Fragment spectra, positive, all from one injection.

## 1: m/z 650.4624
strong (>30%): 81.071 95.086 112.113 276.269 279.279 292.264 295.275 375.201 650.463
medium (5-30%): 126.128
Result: Low-mass fragments fit 126.128 C8H16N+, 112.113 C7H14N+, 95.086 C7H11+, 81.071 C6H9+. Formula: undetermined. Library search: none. Elutes at 471 s.

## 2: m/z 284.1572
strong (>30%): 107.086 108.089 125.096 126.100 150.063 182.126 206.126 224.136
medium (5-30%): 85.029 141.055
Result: Ion formula C15H23O5+; adduct and structure open. The selected precursor is its M+1 isotope peak. Elutes at 474 s.

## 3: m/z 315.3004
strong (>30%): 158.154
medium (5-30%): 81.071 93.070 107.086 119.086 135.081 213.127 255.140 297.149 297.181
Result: The ion at 158.154 would be the monomer if this is a proton-bound dimer. Low-mass fragments fit 158.154 C9H20NO+, 107.086 C8H11+, 93.070 C7H9+, 81.071 C6H9+. Candidate ion formulas, none certain: C18H39N2O2+ (63% of fragment height). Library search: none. Elutes at 487 s.

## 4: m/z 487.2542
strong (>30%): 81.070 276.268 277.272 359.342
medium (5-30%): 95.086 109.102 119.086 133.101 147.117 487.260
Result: Low-mass fragments fit 133.101 C10H13+, 119.086 C9H11+, 109.102 C8H13+, 95.086 C7H11+, 81.070 C6H9+. Formula: undetermined. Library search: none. Elutes at 493 s.

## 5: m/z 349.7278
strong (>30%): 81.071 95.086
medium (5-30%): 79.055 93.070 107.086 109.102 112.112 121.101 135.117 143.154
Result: Low-mass fragments fit 143.154 C8H19N2+, 135.117 C10H15+, 121.101 C9H13+, 112.112 C7H14N+, 109.102 C8H13+, 107.086 C8H11+, 95.086 C7H11+, 93.070 C7H9+, 81.071 C6H9+, 79.055 C6H7+. Formula: undetermined. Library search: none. Elutes at 495 s.

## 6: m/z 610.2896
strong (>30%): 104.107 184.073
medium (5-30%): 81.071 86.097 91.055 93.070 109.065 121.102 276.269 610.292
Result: Low-mass fragments fit 121.102 C9H13+, 109.065 C7H9O+, 104.107 C5H14NO+, 93.070 C7H9+, 91.055 C7H7+, 81.071 C6H9+. Formula: undetermined. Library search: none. Elutes at 505 s.

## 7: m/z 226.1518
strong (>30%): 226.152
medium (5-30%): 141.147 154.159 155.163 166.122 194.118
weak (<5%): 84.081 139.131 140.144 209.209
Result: Low-mass fragments fit 154.159 C10H20N+, 84.081 C5H10N+. Formula: undetermined. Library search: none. Elutes at 508 s.

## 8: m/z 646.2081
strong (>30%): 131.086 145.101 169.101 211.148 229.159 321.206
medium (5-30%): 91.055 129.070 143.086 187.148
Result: Low-mass fragments fit 169.101 C13H13+, 145.101 C11H13+, 143.086 C11H11+, 131.086 C10H11+, 129.070 C10H9+, 91.055 C7H7+. Candidate ion formulas, none certain: C38H32NO9+ (100% of fragment height). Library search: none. Elutes at 508 s.

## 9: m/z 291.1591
strong (>30%): 107.086 [C8H11+] 133.101 [C10H13+] 145.101 [C11H13+] 157.101 [C12H13+] 171.117 [C13H15+] 231.138 [C15H19O2+ (loss of C2H4O2)] 245.154 [C16H21O2+ (loss of CH2O2)] 273.149 [C17H21O3+ (loss of H2O)] 273.185 291.159 [precursor]
Result: Ion formula C17H23O4+; adduct and structure open. Estimated probability 0.99. Elutes at 515 s.

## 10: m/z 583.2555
strong (>30%): 297.123 [C17H17N2O3+] 583.256 [precursor]
medium (5-30%): 79.055 [C6H7+] 81.070 [C6H9+] 107.086 [C8H11+] 119.087 [C9H11+] 121.102 [C9H13+] 184.073 299.140 [C17H19N2O3+]
weak (<5%): 95.086 [C7H11+]
Result: Best ion formula, uncertain: C33H35N4O6+. Estimated probability 0.60. Elutes at 519 s.

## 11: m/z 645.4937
strong (>30%): 81.071 [C6H9+] 93.070 [C7H9+] 95.086 [C7H11+] 105.070 [C8H9+] 109.101 [C8H13+] 121.101 [C9H13+] 133.101 [C10H13+] 135.117 [C10H15+] 149.133 [C11H17+] 519.422
Result: Best ion formula, uncertain: C36H69O9+. Another ion of the same compound would help confirm this. Estimated probability 0.74. Elutes at 520 s.

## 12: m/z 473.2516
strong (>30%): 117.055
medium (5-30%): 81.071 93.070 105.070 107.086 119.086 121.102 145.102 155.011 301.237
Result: Low-mass fragments fit 145.102 C11H13+, 121.102 C9H13+, 119.086 C9H11+, 117.055 C5H9O3+, 107.086 C8H11+, 105.070 C8H9+, 93.070 C7H9+, 81.071 C6H9+. Candidate ion formulas, none certain: C25H38NaO7+ (100% of fragment height). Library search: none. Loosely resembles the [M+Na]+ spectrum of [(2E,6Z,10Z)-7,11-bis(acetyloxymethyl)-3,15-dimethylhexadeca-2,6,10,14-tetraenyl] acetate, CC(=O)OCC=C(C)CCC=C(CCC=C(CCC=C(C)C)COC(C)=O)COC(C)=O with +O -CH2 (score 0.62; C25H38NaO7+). Elutes at 529 s.

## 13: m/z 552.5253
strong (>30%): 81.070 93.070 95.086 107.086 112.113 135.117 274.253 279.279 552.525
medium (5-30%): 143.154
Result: Low-mass fragments fit 143.154 C8H19N2+, 135.117 C10H15+, 112.113 C7H14N+, 107.086 C8H11+, 95.086 C7H11+, 93.070 C7H9+, 81.070 C6H9+. Formula: undetermined. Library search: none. Elutes at 539 s.

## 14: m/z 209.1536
strong (>30%): 209.153 [precursor]
medium (5-30%): 84.960 93.070 [C7H9+] 99.044 [C5H7O2+] 107.086 [C8H11+] 133.101 [C10H13+ (loss of C3H8O2)] 135.081 [C9H11O+ (loss of C4H10O)] 149.060 149.096 [C10H13O+ (loss of C3H8O)] 153.091 [C9H13O2+ (loss of C4H8)]
Result: Ion formula C13H21O2+; adduct and structure open. Estimated probability 1.00. Elutes at 548 s.

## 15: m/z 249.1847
strong (>30%): 135.081 [C9H11O+] 171.117 [C13H15+ (loss of C3H10O2)] 189.127 [C13H17O+ (loss of C3H8O)] 217.122 231.177 249.185 [precursor]
medium (5-30%): 119.086 [C9H11+] 161.096 [C11H13O+ (loss of C5H12O)] 189.091 231.139
Result: Ion formula C16H25O2+; adduct and structure open. Estimated probability 1.00. Elutes at 551 s.

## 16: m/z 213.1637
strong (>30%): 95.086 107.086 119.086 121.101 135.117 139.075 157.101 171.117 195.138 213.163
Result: The ion at 107.086 would be the monomer if this is a proton-bound dimer. Neutral losses: C3H6 to 171.117, C4H8 to 157.101, C6H6 to 135.117. Low-mass fragments fit 171.117 C13H15+, 157.101 C12H13+, 121.101 C9H13+, 119.086 C9H11+, 107.086 C8H11+, 95.086 C7H11+. Formula: undetermined. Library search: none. Elutes at 561 s.

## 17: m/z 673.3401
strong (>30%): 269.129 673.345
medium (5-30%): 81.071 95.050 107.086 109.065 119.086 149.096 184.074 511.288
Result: Neutral losses: C6H10O5 to 511.288. Low-mass fragments fit 149.096 C10H13O+, 119.086 C9H11+, 109.065 C7H9O+, 107.086 C8H11+, 95.050 C6H7O+, 81.071 C6H9+. Formula: undetermined. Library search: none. Elutes at 568 s.

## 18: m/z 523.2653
strong (>30%): 523.264 [precursor]
medium (5-30%): 79.055 [C6H7+] 81.071 [C6H9+] 91.055 [C7H7+] 95.086 [C7H11+] 117.055 [C5H9O3+] 176.992 [C3H7NaO5P+] 195.003 [C3H9NaO6P+] 369.262 [C19H38NaO5+] 431.216
Result: A weak lead: LPG 16:0;O, C22H45O10P, [M+Na]+. Another ion of the same compound would help confirm this. Estimated probability 0.59. Elutes at 591 s.

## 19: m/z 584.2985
strong (>30%): 102.055 [C4H8NO2+]
medium (5-30%): 81.071 [C6H9+] 91.055 [C7H7+] 105.070 [C8H9+] 107.086 [C8H11+] 119.086 [C9H11+] 120.066 [C4H10NO3+] 133.101 [C10H13+] 184.073 [C5H15NO4P+] 385.274 [C25H37O3+]
Result: Best ion formula, uncertain: C29H47NO9P+. This scan alone may not settle the call. Estimated probability 0.81. Elutes at 601 s.

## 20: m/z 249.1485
strong (>30%): 85.029 [C4H5O2+] 127.039 [C6H7O3+] 133.101 [C10H13+] 249.149 [precursor]
medium (5-30%): 105.070 [C8H9+] 107.086 [C8H11+] 119.086 [C9H11+] 121.101 [C9H13+] 147.117 [C11H15+] 189.127 [C13H17O+ (loss of C2H4O2)]
Result: Ion formula C15H21O3+; adduct and structure open. This scan alone may not settle the call. Estimated probability 0.98. Elutes at 610 s.

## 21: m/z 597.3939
strong (>30%): 121.101 [C9H13+] 167.107 [C10H15O2+] 233.154 [C15H21O2+]
medium (5-30%): 93.070 [C7H9+] 149.096 [C10H13O+] 221.153 223.112 [C16H15O+] 299.201 [C20H27O2+] 505.332 [C33H45O4+ (loss of C7H8)] 597.395 [precursor]
Result: Best ion formula, uncertain: C40H53O4+. Class: Prenol lipids. Estimated probability 0.77. Elutes at 617 s.

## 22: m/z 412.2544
strong (>30%): 103.039 [C4H7O3+] 123.117 [C9H15+] 155.143 [C10H19O+] 185.154 [C11H21O2+]
medium (5-30%): 81.071 [C6H9+] 83.086 [C6H11+] 93.070 [C7H9+] 99.045 [C5H7O2+] 131.086 [C10H11+] 215.164
Result: Ion C18H38NO9+, likely [M+NH4]+ of C18H34O9; structure open. This scan alone may not settle the call. Estimated probability 0.89. Elutes at 623 s.

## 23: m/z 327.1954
strong (>30%): 79.055 [C6H7+] 81.071 [C6H9+] 91.055 [C7H7+] 105.070 [C8H9+] 155.086 [C12H11+] 157.101 [C12H13+] 169.101 [C13H13+] 211.112 [C15H15O+] 295.169 327.194 [precursor]
Result: Ion formula C21H27O3+; adduct and structure open. Estimated probability 1.00. Elutes at 627 s.

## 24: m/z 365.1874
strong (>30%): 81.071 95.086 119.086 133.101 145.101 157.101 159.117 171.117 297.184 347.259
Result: Low-mass fragments fit 159.117 C12H15+, 157.101 C12H13+, 145.101 C11H13+, 133.101 C10H13+, 119.086 C9H11+, 95.086 C7H11+, 81.071 C6H9+. Formula: undetermined. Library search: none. Elutes at 635 s.

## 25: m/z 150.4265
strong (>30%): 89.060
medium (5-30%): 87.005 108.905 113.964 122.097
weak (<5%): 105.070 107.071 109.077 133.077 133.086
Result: Formula: undetermined. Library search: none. Elutes at 640 s.

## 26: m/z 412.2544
strong (>30%): 103.039 [C4H7O3+] 123.117 [C9H15+] 155.143 [C10H19O+] 185.154 [C11H21O2+]
medium (5-30%): 81.070 [C6H9+] 83.086 [C6H11+] 99.081 [C6H11O+] 138.091 173.154 [C10H21O2+] 215.163
Result: Ion C18H38NO9+, likely [M+NH4]+ of C18H34O9; structure open. This scan alone may not settle the call. Estimated probability 0.84. Elutes at 646 s.

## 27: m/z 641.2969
strong (>30%): 522.263 609.271 641.296 [precursor]
medium (5-30%): 149.096 [C10H13O+] 449.232 493.263 [C33H35NO3+•] 507.239 [C30H35O7+] 521.257 [C32H33N4O3+] 549.250 [C33H33N4O4+ (loss of C3H8O3)] 581.279 [C34H37N4O5+ (loss of C2H4O2)]
Result: Ion C36H41N4O7+, likely [M+H]+ of C36H40N4O7; structure open. Estimated probability 0.73. Elutes at 658 s.
Candidates for C36H40N4O7 [M+H]+, with the chance of each: 6% CCC1c2cc3[nH]c4c(c3C)C(=O)C(O)(C(=O)OC)c4c3nc(cc4[nH]c(cc(n2)C1C)c(C(C)=O)c4C)C(C)C3CCC(=O)OC; 4% CCc1c(C)c2cc3[nH]c(cc4nc(c(C(=O)C(=O)OC)c5nc(cc1[nH]2)C(C)=C5C(=O)OC)C(CCC(=O)O)C4C)c(C)c3CC (in silico); 90% other

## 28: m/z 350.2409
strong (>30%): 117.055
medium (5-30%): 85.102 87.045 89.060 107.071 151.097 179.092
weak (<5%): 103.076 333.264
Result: Ion C21H33O4+, likely [M+H]+ of C21H32O4; structure open. The selected precursor is its M+1 isotope peak. Estimated probability 0.77. Elutes at 660 s.

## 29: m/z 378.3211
strong (>30%): 115.076 [C6H11O2+]
medium (5-30%): 85.102 [C6H13+] 87.045 [C4H7O2+] 89.060 101.060 [C5H9O2+] 117.055 [C5H9O3+] 131.070 [C6H11O3+] 159.102 [C8H15O3+] 175.097 [C8H15O4+] 262.188
Result: Best ion formula, uncertain: C20H44NO5+. Estimated probability 0.81. Elutes at 674 s.

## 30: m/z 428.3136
strong (>30%): 85.102 [C6H13+] 89.060 107.026 133.086
medium (5-30%): 87.045 [C4H7O2+] 92.027 [C6H4O+•] 99.117 [C7H15+] 121.042 209.094 287.258
Result: Best ion formula, uncertain: C25H43NNaO3+. Another ion of the same compound would help confirm this. Estimated probability 0.62. Elutes at 681 s.

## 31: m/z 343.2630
strong (>30%): 133.102 [C10H13+] 311.237 343.263 [precursor]
medium (5-30%): 81.071 [C6H9+] 93.070 [C7H9+] 109.101 [C8H13+] 121.102 [C9H13+] 131.086 [C10H11+] 145.101 [C11H13+] 147.117 [C11H15+]
Result: Ion formula C23H35O2+; adduct and structure open. Class: Fatty Acyls. Estimated probability 1.00. Elutes at 682 s.

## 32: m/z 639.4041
strong (>30%): 149.096 [C10H13O+] 215.143 [C15H19O+]
medium (5-30%): 121.101 [C9H13+] 203.144 [C14H19O+] 221.154 [C14H21O2+] 223.112 [C16H15O+] 255.175 [C18H23O+] 281.190 [C20H25O+] 547.343 [C35H47O5+ (loss of C7H8)] 639.410 [precursor]
Result: Best ion formula, uncertain: C42H55O5+. Estimated probability 0.58. Elutes at 708 s.

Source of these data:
Source given for the study: environmental samples
Mass spectrometer: Q Exactive
Preparation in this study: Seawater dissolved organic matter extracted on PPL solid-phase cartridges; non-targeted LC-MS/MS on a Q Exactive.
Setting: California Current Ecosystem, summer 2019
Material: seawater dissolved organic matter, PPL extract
Extract: PPL solid-phase extraction
Data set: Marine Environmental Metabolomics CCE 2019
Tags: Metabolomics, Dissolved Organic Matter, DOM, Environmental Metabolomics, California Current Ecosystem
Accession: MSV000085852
